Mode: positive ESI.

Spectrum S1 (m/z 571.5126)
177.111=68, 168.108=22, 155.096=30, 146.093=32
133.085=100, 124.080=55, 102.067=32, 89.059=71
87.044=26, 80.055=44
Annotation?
Small ions: 89.059 C4H9O2+, 87.044 C4H7O2+. Possible markers: 89.059 (polyethylene glycol unit). Formula: undetermined. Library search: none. RT 4.3 min.

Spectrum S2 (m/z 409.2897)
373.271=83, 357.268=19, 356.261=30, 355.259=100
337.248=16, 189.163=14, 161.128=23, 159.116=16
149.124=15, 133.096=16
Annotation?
Losses from the precursor: 3 H2O to 355.259. Small ions: 133.096 C5H13N2O2+. Formula: undetermined. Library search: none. RT 4.4 min.

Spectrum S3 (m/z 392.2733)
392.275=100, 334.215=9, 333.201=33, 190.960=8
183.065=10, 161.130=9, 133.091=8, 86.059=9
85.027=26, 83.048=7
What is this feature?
Losses from the precursor: C3H9N to 333.201. Small ions: 86.059 C4H8NO+. Formula: undetermined. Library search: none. RT 5.3 min.

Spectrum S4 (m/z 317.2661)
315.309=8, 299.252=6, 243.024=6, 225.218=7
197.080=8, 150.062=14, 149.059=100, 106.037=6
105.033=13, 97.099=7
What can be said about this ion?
Best ion formula, uncertain: C18H37O4+. This scan alone may not settle the call. RT 5.6 min.

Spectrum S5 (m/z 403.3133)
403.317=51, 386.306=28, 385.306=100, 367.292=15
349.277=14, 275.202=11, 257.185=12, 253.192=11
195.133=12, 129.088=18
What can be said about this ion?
Best ion formula, uncertain: C21H43N2O5+. This scan alone may not settle the call. Confidence 0.71. RT 4.5 min.
Annotated peaks: m/z 195.133 C7H19N2O4+; m/z 257.185 C13H25N2O3+ loss of C8H18O2; m/z 275.202 C18H27O2+ loss of C3H16N2O3; m/z 385.306 C21H41N2O4+ loss of H2O; m/z 403.317 C21H43N2O5+ (precursor)

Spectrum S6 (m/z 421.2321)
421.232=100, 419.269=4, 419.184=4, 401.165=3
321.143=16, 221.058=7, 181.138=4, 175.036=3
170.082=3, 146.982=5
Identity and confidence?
Tentatively Tri(butoxyethyl)phosphate, CCCCOCCOP(=O)(OCCOCCCC)OCCOCCCC (C18H39O7P, [M+Na]+). RT 5.9 min.

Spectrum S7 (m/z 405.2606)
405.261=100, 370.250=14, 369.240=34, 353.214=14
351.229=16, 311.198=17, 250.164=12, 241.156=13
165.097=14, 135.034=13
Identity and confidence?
Best ion formula, uncertain: C24H37O5+. This scan alone may not settle the call. RT 4.1 min.

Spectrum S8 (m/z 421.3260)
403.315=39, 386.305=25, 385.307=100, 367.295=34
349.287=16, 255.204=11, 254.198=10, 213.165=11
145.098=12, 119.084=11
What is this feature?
Best ion formula, uncertain: C21H45N2O6+. This ion alone may not settle the call. Confidence 0.60. RT 4.4 min.
Annotated peaks: m/z 145.098 C6H13N2O2+; m/z 213.165 C16H21+; m/z 349.287 C21H37N2O2+ loss of H8O4; m/z 367.295 C21H39N2O3+ loss of 3 H2O; m/z 385.307 C21H41N2O4+ loss of 2 H2O; m/z 403.315 C21H43N2O5+ loss of H2O

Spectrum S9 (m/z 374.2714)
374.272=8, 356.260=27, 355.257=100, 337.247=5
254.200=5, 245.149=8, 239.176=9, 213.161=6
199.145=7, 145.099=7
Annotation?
Best ion formula, uncertain: C23H36NO3+. This scan alone may not settle the call. Much of the strong signal is not assigned to this ion. RT 4.6 min.

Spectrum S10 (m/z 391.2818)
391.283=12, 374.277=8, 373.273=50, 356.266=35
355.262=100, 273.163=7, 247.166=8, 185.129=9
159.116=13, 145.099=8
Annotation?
The ion is C24H39O4+. This scan alone may not settle the call. Confidence 0.95. RT 4.2 min.
Annotated peaks: m/z 159.116 C12H15+; m/z 355.262 C24H35O2+ loss of 2 H2O; m/z 373.273 C24H37O3+ loss of H2O; m/z 391.283 C24H39O4+ (precursor)

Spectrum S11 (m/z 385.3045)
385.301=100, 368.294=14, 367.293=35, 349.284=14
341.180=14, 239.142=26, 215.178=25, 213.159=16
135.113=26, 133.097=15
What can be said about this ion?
Losses from the precursor: H2O to 367.293, 2 H2O to 349.284. Small ions: 133.097 C5H13N2O2+. Formula: undetermined. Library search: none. RT 4.4 min.

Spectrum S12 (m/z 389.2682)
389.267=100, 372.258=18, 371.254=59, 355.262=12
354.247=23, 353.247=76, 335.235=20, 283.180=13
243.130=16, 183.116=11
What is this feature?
The ion is C24H37O4+. RT 4.2 min.

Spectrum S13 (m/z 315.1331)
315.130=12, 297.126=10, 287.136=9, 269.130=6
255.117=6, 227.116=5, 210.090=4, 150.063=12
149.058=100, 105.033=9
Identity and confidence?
The ion is C17H19N2O4+. This scan alone may not settle the call. RT 3.8 min.

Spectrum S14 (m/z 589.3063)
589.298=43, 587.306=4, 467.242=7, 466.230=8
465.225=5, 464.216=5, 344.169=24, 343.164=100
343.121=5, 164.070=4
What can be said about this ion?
Tentatively C=CC1=C(C)C(CC2=NC(=Cc3[nH]c(CC4NC(=O)C(C)=C4CC)c(C)c3CCC(=O)O)C(CCC(=O)O)=C2C)NC1=O (C33H40N4O6, [M+H]+). Class: Tetrapyrroles and derivatives. Confidence 0.52. RT 3.7 min.
Annotated peaks: m/z 164.070 C9H10NO2+; m/z 343.121 C20H15N4O2+; m/z 464.216 C26H30N3O5+ loss of C7H11NO; m/z 465.225 C28H33O6+ loss of C5H8N4; m/z 589.298 C33H41N4O6+ (precursor)
Possible structures for C33H40N4O6 [M+H]+ (probability): 52% C=CC1=C(C)C(CC2=NC(=Cc3[nH]c(CC4NC(=O)C(C)=C4CC)c(C)c3CCC(=O)O)C(CCC(=O)O)=C2C)NC1=O; 48% none of these

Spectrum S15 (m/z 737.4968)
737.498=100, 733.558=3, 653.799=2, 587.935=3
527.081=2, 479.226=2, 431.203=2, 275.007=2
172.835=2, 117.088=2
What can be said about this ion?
Best ion formula, uncertain: C36H74NaO13+. This ion alone may not settle the call. RT 5.4 min.

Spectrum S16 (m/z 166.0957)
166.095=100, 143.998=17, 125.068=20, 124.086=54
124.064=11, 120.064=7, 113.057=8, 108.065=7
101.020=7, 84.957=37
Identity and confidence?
Losses from the precursor: C2H2O to 124.086. Small ions: 108.065 C3H10NO3+. Formula: undetermined. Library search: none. RT 5.3 min.

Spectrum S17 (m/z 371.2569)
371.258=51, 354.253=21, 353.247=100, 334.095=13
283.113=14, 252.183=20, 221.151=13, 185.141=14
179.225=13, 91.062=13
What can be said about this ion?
The ion is C24H35O3+. This scan alone may not settle the call. RT 3.6 min.

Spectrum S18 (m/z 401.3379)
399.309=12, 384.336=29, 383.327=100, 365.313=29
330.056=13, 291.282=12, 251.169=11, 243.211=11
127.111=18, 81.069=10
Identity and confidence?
Best ion formula, uncertain: C22H45N2O4+. Confidence 0.78. RT 5.3 min.
Annotated peaks: m/z 127.111 C8H15O+; m/z 291.282 C19H35N2+ loss of C3H10O4; m/z 383.327 C22H43N2O3+ loss of H2O

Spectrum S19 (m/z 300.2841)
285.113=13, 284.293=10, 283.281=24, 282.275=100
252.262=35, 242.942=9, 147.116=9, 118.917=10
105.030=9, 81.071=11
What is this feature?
Losses from the precursor: H2O to 282.275. Small ions: 81.071 C6H9+. Formula: undetermined. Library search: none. RT 5.4 min.

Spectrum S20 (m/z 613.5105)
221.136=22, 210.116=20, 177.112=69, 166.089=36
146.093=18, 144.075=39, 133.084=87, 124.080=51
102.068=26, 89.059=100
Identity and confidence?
Small ions: 89.059 C4H9O2+. Possible markers: 89.059 (polyethylene glycol unit). Formula: undetermined. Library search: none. RT 4.3 min.

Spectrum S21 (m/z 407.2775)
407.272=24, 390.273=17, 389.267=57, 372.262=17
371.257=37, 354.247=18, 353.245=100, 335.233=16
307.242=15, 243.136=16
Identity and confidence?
The ion is C24H39O5+. Class: Steroids and steroid derivatives. This scan alone may not settle the call. Confidence 0.98. RT 4.3 min.
Annotated peaks: m/z 307.242 C23H31+ loss of CH8O5; m/z 353.245 C24H33O2+ loss of 3 H2O; m/z 371.257 C24H35O3+ loss of 2 H2O; m/z 389.267 C24H37O4+ loss of H2O

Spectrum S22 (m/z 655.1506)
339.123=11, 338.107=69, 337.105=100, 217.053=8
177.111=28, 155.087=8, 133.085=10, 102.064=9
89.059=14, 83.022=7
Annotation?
Small ions: 89.059 C4H9O2+. Formula: undetermined. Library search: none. RT 4.1 min.

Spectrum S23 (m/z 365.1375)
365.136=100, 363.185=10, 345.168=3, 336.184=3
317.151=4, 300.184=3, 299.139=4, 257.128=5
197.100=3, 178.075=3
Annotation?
Best ion formula, uncertain: C20H22NaO5+. This ion alone may not settle the call. RT 3.7 min.

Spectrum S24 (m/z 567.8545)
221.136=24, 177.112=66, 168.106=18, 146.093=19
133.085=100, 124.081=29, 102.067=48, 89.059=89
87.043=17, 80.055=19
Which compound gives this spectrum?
Small ions: 89.059 C4H9O2+, 87.043 C4H7O2+. Possible markers: 89.059 (polyethylene glycol unit). Formula: undetermined. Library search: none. RT 4.3 min.

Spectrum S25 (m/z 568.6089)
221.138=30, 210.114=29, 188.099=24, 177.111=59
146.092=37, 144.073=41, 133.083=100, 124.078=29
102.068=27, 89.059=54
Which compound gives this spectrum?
Small ions: 146.092 C5H12N3O2+, 89.059 C4H9O2+. Possible markers: 89.059 (polyethylene glycol unit). Formula: undetermined. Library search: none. RT 4.3 min.

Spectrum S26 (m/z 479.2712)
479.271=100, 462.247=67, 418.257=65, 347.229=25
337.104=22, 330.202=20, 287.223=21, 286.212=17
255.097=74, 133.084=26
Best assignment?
Best ion formula, uncertain: C25H39N2O7+. This scan alone may not settle the call. Confidence 0.55. RT 4.3 min.
Annotated peaks: m/z 255.097 C11H15N2O5+; m/z 287.223 C16H31O4+ loss of C9H8N2O3; m/z 337.104 C15H17N2O7+ loss of C10H22; m/z 418.257 C24H36NO5+ loss of CH3NO2; m/z 462.247 C25H36NO7+ loss of NH3; m/z 479.271 C25H39N2O7+ (precursor)

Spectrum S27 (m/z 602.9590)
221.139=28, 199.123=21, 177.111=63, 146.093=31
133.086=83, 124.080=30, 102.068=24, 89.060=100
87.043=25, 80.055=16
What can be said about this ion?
Small ions: 89.060 C4H9O2+, 87.043 C4H7O2+. Possible markers: 89.060 (polyethylene glycol unit). Formula: undetermined. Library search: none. RT 4.2 min.

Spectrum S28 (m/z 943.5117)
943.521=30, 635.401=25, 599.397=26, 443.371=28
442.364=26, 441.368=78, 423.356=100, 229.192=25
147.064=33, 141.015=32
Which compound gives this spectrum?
Formula: undetermined. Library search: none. RT 4.6 min.

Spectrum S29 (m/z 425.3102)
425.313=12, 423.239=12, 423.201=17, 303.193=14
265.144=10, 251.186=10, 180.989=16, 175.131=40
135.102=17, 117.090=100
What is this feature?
Tentatively PPG (7), CC(O)COC(C)COC(C)COC(C)COC(C)COC(C)COC(C)CO (C21H44O8, [M+H]+). Class: Organooxygen compounds. Confidence 0.69. RT 3.9 min.
Annotated peaks: m/z 117.090 C6H13O2+; m/z 135.102 C6H15O3+; m/z 251.186 C12H27O5+ loss of C9H18O3; m/z 425.313 C21H45O8+ (precursor)
Possible structures for C21H44O8 [M+H]+ (probability): 69% PPG (7), CC(O)COC(C)COC(C)COC(C)COC(C)COC(C)COC(C)CO; 4% CC(O)COCC(C)OCC(C)OCC(C)OCC(C)OCC(C)OCC(C)O; 27% none of these

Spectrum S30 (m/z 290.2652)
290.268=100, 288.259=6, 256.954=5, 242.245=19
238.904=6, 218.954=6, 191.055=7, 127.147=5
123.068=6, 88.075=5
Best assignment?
Small ions: 88.075 C4H10NO+. Formula: undetermined. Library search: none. RT 4.7 min.

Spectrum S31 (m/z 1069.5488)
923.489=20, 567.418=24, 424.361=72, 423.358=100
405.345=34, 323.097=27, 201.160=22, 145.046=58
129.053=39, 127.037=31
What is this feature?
The ion is C54H85O21+. This scan alone may not settle the call. Much of the strong signal is not assigned to this ion. RT 4.9 min.

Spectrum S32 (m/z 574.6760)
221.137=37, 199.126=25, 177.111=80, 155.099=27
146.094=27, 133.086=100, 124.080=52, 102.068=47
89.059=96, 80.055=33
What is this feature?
Small ions: 89.059 C4H9O2+. Possible markers: 89.059 (polyethylene glycol unit). Formula: undetermined. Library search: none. RT 4.3 min.

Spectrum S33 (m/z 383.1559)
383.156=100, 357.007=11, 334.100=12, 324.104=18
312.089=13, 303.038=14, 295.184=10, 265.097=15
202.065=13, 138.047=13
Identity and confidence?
The ion is C19H24N2NaO5+. This ion alone may not settle the call. RT 3.8 min.

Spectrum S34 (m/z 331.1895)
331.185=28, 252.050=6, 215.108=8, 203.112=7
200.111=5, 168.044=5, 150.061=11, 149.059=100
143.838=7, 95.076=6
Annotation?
The ion is C20H27O4+. This scan alone may not settle the call. Confidence 0.92. RT 4.2 min.
Annotated peaks: m/z 149.059 C9H9O2+ loss of C11H18O2; m/z 215.108 C14H15O2+ loss of C6H12O2

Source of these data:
Organism: Homo sapiens
Mass spectrometer: impact
Sample metadata: time: day 24; method: C18 reverse phase, ESI positive, Maxis Impact HD; extract: ethanol-water (9:1); material: feces; clinical group: healthy
Study: Malawi Legume Study
